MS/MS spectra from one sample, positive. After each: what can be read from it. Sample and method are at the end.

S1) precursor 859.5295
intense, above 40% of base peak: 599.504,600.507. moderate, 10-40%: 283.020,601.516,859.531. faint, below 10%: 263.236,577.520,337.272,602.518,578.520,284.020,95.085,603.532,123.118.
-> Tentatively the lipid PI 36:4 (C45H79O13P, [M+H]+). Eluted at 466 s.
Peaks: 859.531: C45H80O13P+ precursor; 601.516: C39H69O4+; 599.504: C39H67O4+; 577.520: C37H69O4+; 337.272: C21H37O3+; 283.020: C8H12O9P+; 263.236: C18H31O+

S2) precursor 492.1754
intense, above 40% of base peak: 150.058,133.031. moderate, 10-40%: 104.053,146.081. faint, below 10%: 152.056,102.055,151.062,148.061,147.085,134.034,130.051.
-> Small ions: 146.081 C6H12NO3+, 102.055 C4H8NO2+. Eluted at 20 s.

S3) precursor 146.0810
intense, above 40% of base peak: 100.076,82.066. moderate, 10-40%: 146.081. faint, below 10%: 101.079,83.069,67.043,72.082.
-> Ion C6H12NO3+, likely [M+H]+ of C6H11NO3; structure open. A better scan would help confirm this. Eluted at 16 s.
Ranked candidates for C6H11NO3 [M+H]+: CN1CC(O)CC1C(=O)O 24%; O=C(O)C1CCC(O)CN1 7%; not listed 69%
Peaks: 146.081: C6H12NO3+ precursor; 100.076: C5H10NO+ loss of CH2O2; 82.066: C5H8N+ loss of CH2O2 + H2O

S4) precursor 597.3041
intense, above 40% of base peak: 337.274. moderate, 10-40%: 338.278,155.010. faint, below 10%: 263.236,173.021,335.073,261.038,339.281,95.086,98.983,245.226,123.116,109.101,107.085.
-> Tentatively the lipid LPI 18:2 (C27H49O12P, [M+H]+). Eluted at 397 s.
Peaks: 337.274: C21H37O3+; 335.073: C9H20O11P+; 263.236: C18H31O+; 173.021: C3H10O6P+; 155.010: C3H8O5P+

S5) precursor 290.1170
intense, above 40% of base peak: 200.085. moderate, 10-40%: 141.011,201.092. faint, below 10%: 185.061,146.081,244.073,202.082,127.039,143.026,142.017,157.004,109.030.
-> Small ions: 146.081 C6H12NO3+, 127.039 C6H7O3+. Tentative formulas, best first: C11H20N3O4S+ 0.49. Eluted at 25 s.

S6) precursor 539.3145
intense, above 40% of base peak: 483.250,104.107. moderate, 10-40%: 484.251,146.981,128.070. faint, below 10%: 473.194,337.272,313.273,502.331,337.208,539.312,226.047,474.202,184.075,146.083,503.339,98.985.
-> Neutral losses: C4H8 to 483.250. Small ions: 104.107 C5H14NO+. Commonly read as 104.107 (choline), though other structures fit. Eluted at 411 s.

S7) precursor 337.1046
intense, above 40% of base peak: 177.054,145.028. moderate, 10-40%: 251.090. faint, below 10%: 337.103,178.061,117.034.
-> Tentatively p-Hydroxyphenethyl trans-ferulate, COc1cc(C=CC(=O)OCCc2ccc(O)cc2)ccc1O or a related isomer (C18H18O5, [M+Na]+). Eluted at 111 s.
Ranked candidates for C18H18O5 [M+Na]+: p-Hydroxyphenethyl trans-ferulate, COc1cc(C=CC(=O)OCCc2ccc(O)cc2)ccc1O 39%; COc1cc(C=CC(=O)OCCOc2ccccc2)ccc1O 6%; COc1cc(C=CC(=O)OCCc2cccc(O)c2)ccc1O 4%; not listed 51%
Peaks: 337.103: C18H18NaO5+ precursor; 251.090: C13H15O5+ loss of C5H3Na; 177.054: C10H9O3+; 145.028: C9H5O2+; 117.034: C8H5O+

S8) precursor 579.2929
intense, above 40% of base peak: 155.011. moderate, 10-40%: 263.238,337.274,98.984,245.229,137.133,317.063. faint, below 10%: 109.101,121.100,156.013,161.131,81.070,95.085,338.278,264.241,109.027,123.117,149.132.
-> Best ion formula, uncertain: C27H48O11P+. Likely class: Glycerophospholipids. Eluted at 397 s.
Peaks: 337.274: C21H37O3+; 161.131: C12H17+; 155.011: C3H8O5P+; 149.132: C11H17+; 123.117: C9H15+; 109.101: C8H13+; 109.027: C6H5O2+; 98.984: H4O4P+; 95.085: C7H11+; 81.070: C6H9+

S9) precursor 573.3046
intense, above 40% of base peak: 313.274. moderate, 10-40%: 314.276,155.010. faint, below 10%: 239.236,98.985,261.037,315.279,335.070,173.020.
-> Probably LPI 16:0, C25H49O12P, as [M+H]+. Eluted at 407 s.
Peaks: 313.274: C19H37O3+; 239.236: C16H31O+; 155.010: C3H8O5P+; 98.985: H4O4P+

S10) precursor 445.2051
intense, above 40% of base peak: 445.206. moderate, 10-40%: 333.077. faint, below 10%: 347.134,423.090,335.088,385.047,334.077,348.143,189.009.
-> Tentatively 1-Octen-3-yl primeveroside, C=CC(CCCCC)OC1OC(COC2OCC(O)C(O)C2O)C(O)C(O)C1O or a related isomer (C19H34O10, [M+Na]+). Eluted at 262 s.
Ranked candidates for C19H34O10 [M+Na]+: 1-Octen-3-yl primeveroside, C=CC(CCCCC)OC1OC(COC2OCC(O)C(O)C2O)C(O)C(O)C1O 32%; not listed 68%
Peaks: 445.206: C19H34NaO10+ precursor; 348.143: C15H24O9+•; 347.134: C15H23O9+ loss of C4H11NaO; 333.077: C11H18NaO10+

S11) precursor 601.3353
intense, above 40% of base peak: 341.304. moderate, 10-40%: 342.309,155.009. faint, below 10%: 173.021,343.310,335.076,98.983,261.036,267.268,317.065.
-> Probably LPI 18:0, C27H53O12P, as [M+H]+. Eluted at 444 s.
Peaks: 341.304: C21H41O3+; 155.009: C3H8O5P+

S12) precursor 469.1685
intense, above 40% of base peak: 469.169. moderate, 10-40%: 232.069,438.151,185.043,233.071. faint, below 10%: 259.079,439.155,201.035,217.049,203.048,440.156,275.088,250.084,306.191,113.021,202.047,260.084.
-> Tentatively COc1cc(C=CCO)cc(OC)c1OC(CO)COC1OC(CO)C(O)C(O)C1O or a related isomer (C20H30O11, [M+Na]+). Eluted at 198 s.
Ranked candidates for C20H30O11 [M+Na]+: COc1cc(C=CCO)cc(OC)c1OC(CO)COC1OC(CO)C(O)C(O)C1O 64%; not listed 36%
Peaks: 469.169: C20H30NaO11+ precursor; 439.155: C19H28NaO10+ loss of CH2O; 438.151: C19H27NaO10+•; 275.088: C13H16NaO5+; 232.069: C11H13NaO4+•; 217.049: C12H9O4+; 185.043: C6H10NaO5+; 113.021: C3H6NaO3+

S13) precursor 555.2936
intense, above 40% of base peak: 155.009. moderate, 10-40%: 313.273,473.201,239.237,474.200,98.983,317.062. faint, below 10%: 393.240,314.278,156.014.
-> Probably LPI 16:0, C25H49O12P, as [M+H-H2O]+. Eluted at 407 s.
Peaks: 393.240: C19H38O6P+; 317.062: C9H18O10P+; 313.273: C19H37O3+; 239.237: C16H31O+; 155.009: C3H8O5P+; 98.983: H4O4P+

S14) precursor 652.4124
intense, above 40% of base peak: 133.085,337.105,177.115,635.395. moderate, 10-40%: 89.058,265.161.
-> The ion is C28H62NO15+. A better scan would help confirm this. Eluted at 240 s.

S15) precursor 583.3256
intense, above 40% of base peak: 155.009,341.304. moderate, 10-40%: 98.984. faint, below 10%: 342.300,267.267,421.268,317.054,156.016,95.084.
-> Probably LPI 18:0, C27H53O12P, as [M+H-H2O]+. Eluted at 445 s.
Peaks: 421.268: C21H42O6P+; 341.304: C21H41O3+; 267.267: C18H35O+; 155.009: C3H8O5P+; 98.984: H4O4P+

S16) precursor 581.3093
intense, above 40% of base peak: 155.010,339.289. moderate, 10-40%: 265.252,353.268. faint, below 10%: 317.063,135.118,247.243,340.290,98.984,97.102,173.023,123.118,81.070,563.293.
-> Tentatively the lipid LPI 18:1 (C27H51O12P, [M+H-H2O]+). Eluted at 419 s.
Peaks: 353.268: C21H37O4+; 339.289: C21H39O3+; 317.063: C9H18O10P+; 265.252: C18H33O+; 247.243: C18H31+; 155.010: C3H8O5P+; 98.984: H4O4P+; 97.102: C7H13+; 81.070: C6H9+

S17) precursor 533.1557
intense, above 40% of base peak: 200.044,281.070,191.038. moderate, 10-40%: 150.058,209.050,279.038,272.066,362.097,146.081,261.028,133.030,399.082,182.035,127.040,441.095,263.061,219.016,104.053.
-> Neutral losses: C12H20O10 to 209.050. Small ions: 146.081 C6H12NO3+, 127.040 C6H7O3+. Tentative formulas, best first: C20H29N4O11S+ 0.10. Eluted at 21 s.

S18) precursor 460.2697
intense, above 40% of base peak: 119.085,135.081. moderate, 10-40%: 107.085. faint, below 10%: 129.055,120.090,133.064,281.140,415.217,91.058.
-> Small ions: 135.081 C9H11O+, 119.085 C9H11+, 107.085 C8H11+. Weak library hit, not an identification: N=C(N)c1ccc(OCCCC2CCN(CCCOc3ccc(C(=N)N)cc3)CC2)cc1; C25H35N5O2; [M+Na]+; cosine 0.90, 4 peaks. Eluted at 380 s.

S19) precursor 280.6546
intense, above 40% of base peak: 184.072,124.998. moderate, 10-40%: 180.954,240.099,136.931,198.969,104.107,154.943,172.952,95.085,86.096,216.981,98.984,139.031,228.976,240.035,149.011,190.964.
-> Likely inorganic or metal-containing ion. A better scan would help confirm this. Eluted at 427 s.

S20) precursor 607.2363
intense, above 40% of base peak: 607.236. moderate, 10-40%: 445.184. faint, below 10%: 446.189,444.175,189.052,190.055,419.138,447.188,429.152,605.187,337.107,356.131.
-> Tentatively COc1cc(CC(CO)C(CO)Cc2cc(OC)c(OC3OC(CO)C(O)C(O)C3O)c(OC)c2)cc(OC)c1O or a related isomer (C28H40O13, [M+Na]+). Eluted at 221 s.
Ranked candidates for C28H40O13 [M+Na]+: COc1cc(CC(CO)C(CO)Cc2cc(OC)c(OC3OC(CO)C(O)C(O)C3O)c(OC)c2)cc(OC)c1O 41%; COc1cc(CC(CO)C(COC2OC(CO)C(O)C(O)C2O)Cc2cc(OC)c(O)c(OC)c2)cc(OC)c1O 18%; COCC(Cc1cc(OC)c(O)c(OC)c1)C(COC1OC(CO)C(O)C(O)C1O)Cc1cc(O)c(O)c(OC)c1 3%; not listed 38%
Peaks: 607.236: C28H40NaO13+ precursor; 444.175: C22H29NaO8+•; 189.052: C9H10NaO3+

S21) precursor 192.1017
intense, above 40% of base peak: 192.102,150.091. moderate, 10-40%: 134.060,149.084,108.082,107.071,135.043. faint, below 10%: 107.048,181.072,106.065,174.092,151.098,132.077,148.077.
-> The ion is C11H14NO2+. Likely class: Pyridines and derivatives. A better scan would help confirm this. Eluted at 166 s.
Peaks: 192.102: C11H14NO2+ precursor; 150.091: C9H12NO+ loss of C2H2O; 149.084: C9H11NO+•; 135.043: C8H7O2+ loss of C3H7N; 134.060: C8H8NO+ loss of C3H6O; 107.048: C7H7O+ loss of C4H7NO; 106.065: C7H8N+ loss of C4H6O2

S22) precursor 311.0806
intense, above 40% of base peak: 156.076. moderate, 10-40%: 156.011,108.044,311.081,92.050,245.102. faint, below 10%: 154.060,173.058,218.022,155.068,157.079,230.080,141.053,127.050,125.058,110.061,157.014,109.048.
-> [M+H]+ of C12H14N4O4S, probably Sulfadimethoxine, COc1cc(NS(=O)(=O)c2ccc(N)cc2)nc(OC)n1. Eluted at 264 s.
Ranked candidates for C12H14N4O4S [M+H]+: Sulfadimethoxine, COc1cc(NS(=O)(=O)c2ccc(N)cc2)nc(OC)n1 79%; sulphamoprine, COc1cc(OC)nc(NS(=O)(=O)c2ccc(N)cc2)n1 9%; Sulfadoxine, COc1ncnc(NS(=O)(=O)c2ccc(N)cc2)c1OC 5%; not listed 7%
Peaks: 311.081: C12H15N4O4S+ precursor; 245.102: C12H13N4O2+ loss of H2O2S; 218.022: C6H8N3O4S+ loss of C6H7N; 156.076: C6H10N3O2+; 156.011: C6H6NO2S+; 154.060: C6H8N3O2+; 108.044: C6H6NO+; 92.050: C6H6N+

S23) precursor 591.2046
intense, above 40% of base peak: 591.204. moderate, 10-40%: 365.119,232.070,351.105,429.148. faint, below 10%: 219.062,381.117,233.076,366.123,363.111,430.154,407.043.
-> Tentatively Citrusin B, COc1cc(C(O)C(CO)Oc2c(OC)cc(C=CCO)cc2OC)ccc1OC1OC(CO)C(O)C(O)C1O or a related isomer (C27H36O13, [M+Na]+). Eluted at 217 s.
Ranked candidates for C27H36O13 [M+Na]+: Citrusin B, COc1cc(C(O)C(CO)Oc2c(OC)cc(C=CCO)cc2OC)ccc1OC1OC(CO)C(O)C(O)C1O 60%; not listed 40%
Peaks: 591.204: C27H36NaO13+ precursor; 365.119: C16H22NaO8+; 363.111: C11H23O13+; 232.070: C11H13NaO4+•; 219.062: C10H12NaO4+

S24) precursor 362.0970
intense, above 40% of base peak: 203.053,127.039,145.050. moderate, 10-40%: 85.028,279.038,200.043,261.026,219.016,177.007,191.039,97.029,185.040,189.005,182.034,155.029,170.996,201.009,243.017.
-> Neutral losses: C6H10O5 to 200.043, C6H12O6 to 182.034. Small ions: 127.039 C6H7O3+, 97.029 C5H5O2+, 85.028 C4H5O2+. Eluted at 20 s.

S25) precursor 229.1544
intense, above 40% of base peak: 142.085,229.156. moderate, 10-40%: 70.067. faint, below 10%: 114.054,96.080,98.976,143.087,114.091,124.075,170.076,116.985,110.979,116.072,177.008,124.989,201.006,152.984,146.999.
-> The ion is C11H21N2O3+. A better scan would help confirm this. Eluted at 25 s.
Ranked candidates: Tmap, CC(C(=O)N1CCCC1C(=O)[O-])[N+](C)(C)C as [M]+ 30%; C[N+](C)(C)CCC(=O)N1CCCC1C(=O)O as [M]+ (in silico) 3%; not listed 67%
Peaks: 229.156: C11H21N2O3+ precursor; 142.085: C7H12NO2+ loss of C4H9NO; 124.075: C7H10NO+; 114.091: C6H12NO+; 114.054: C5H8NO2+; 96.080: C6H10N+

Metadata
Source given for the study: food metagenome
MS platform: maXis
Run details: extract: ethanol-water (19:1); setting: solid material, frozen; material: Brazil_nuts; food category: food_source_plant; method: C18 reverse phase UHPLC, ESI positive, Bruker maXis impact HD
Data set: GFOP - Food - Beverage - Data set 1
